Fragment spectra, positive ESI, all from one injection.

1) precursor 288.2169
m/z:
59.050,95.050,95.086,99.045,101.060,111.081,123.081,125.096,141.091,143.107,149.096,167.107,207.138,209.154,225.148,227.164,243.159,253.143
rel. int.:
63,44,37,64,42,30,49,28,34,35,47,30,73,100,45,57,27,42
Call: Tentative composition C15H30NO4+. tR 2.8 min.
Assigned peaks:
243.159 C13H23O4+ (loss of C2H7N)
227.164 C13H23O3+ (loss of C2H7NO)
225.148 C13H21O3+ (loss of C2H9NO)
209.154 C13H21O2+ (loss of C2H9NO2)
207.138 C13H19O2+ (loss of C2H11NO2)
149.096 C10H13O+
143.107 C8H15O2+
141.091 C8H13O2+
125.096 C8H13O+
123.081 C8H11O+
111.081 C7H11O+
101.060 C5H9O2+
99.045 C5H7O2+
95.086 C7H11+
95.050 C6H7O+
59.050 C3H7O+

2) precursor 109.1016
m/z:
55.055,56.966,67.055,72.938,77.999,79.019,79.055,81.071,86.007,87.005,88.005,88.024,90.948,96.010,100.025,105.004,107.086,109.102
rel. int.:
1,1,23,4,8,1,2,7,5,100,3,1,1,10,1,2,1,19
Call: Ion formula C8H13+; adduct and structure open. A better scan would help confirm this. Some main peaks are unassigned, so the spectrum may be mixed. tR 2.8 min.

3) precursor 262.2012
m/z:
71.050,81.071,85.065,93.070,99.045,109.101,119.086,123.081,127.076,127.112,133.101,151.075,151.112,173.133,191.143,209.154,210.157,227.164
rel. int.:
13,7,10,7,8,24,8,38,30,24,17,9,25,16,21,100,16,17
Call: C13H28NO4+; most likely C13H24O4 as [M+NH4]+. No structure assigned. tR 2.6 min.
Assigned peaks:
227.164 C13H23O3+ (loss of H2O + NH3)
209.154 C13H21O2+ (loss of 2 H2O + NH3)
191.143 C13H19O+ (loss of H9NO3)
173.133 C13H17+ (loss of H11NO4)
151.112 C10H15O+
133.101 C10H13+
127.112 C8H15O+
127.076 C7H11O2+
123.081 C8H11O+
119.086 C9H11+
109.101 C8H13+
99.045 C5H7O2+
93.070 C7H9+
85.065 C5H9O+
81.071 C6H9+
71.050 C4H7O+

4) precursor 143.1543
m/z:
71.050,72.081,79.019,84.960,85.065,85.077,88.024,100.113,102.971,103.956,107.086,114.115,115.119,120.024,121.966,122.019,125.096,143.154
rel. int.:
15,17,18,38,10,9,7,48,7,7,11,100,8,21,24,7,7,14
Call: C8H19N2+; most likely C8H18N2 as [M+H]+. No structure assigned. tR 2.8 min.
Assigned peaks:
143.154 C8H19N2+ precursor
100.113 C6H14N+ (loss of C2H5N)
85.077 C4H9N2+ (loss of C4H10)
72.081 C4H10N+ (loss of C4H9N)

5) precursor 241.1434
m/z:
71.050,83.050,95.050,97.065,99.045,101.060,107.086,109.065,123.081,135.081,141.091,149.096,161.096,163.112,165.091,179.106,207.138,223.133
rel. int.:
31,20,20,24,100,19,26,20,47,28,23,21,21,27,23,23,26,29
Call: C13H21O4+; most likely C13H20O4 as [M+H]+. No structure assigned. tR 2.6 min.
Assigned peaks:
223.133 C13H19O3+ (loss of H2O)
179.106 C11H15O2+ (loss of C2H6O2)
165.091 C10H13O2+ (loss of C3H8O2)
163.112 C11H15O+ (loss of C2H6O3)
161.096 C11H13O+ (loss of C2H8O3)
149.096 C10H13O+ (loss of C3H8O3)
141.091 C8H13O2+
135.081 C9H11O+
123.081 C8H11O+
109.065 C7H9O+
107.086 C8H11+
101.060 C5H9O2+
99.045 C5H7O2+
97.065 C6H9O+
95.050 C6H7O+
83.050 C5H7O+
71.050 C4H7O+

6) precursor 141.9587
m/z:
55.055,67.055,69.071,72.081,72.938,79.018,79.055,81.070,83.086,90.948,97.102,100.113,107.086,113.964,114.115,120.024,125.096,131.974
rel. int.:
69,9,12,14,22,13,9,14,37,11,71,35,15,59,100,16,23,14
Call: Probably not a sample metabolite as such: iron adduct ion, FeC3H4NO2+. A better scan would help confirm this. tR 2.7 min.

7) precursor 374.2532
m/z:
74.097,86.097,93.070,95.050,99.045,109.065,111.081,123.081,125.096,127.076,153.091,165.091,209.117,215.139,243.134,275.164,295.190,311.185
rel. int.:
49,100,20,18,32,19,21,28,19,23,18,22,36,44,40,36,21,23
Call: Tentative composition C19H36NO6+. A better scan would help confirm this. tR 2.7 min.
Assigned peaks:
295.190 C17H27O4+ (loss of C2H9NO2)
275.164 C17H23O3+ (loss of C2H13NO3)
165.091 C10H13O2+
153.091 C9H13O2+
127.076 C7H11O2+
125.096 C8H13O+
123.081 C8H11O+
111.081 C7H11O+
109.065 C7H9O+
99.045 C5H7O2+
95.050 C6H7O+
93.070 C7H9+
86.097 C5H12N+
74.097 C4H12N+

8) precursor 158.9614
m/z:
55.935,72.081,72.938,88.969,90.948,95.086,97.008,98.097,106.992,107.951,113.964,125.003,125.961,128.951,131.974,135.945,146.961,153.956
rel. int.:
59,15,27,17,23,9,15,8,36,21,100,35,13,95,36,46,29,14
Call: Likely inorganic or metal-containing ion. tR 2.7 min.

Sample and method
Source: Homo sapiens
Mass spectrometer: Q Exactive
Study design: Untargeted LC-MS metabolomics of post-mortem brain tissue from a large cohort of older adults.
Material: brain tissue
Title: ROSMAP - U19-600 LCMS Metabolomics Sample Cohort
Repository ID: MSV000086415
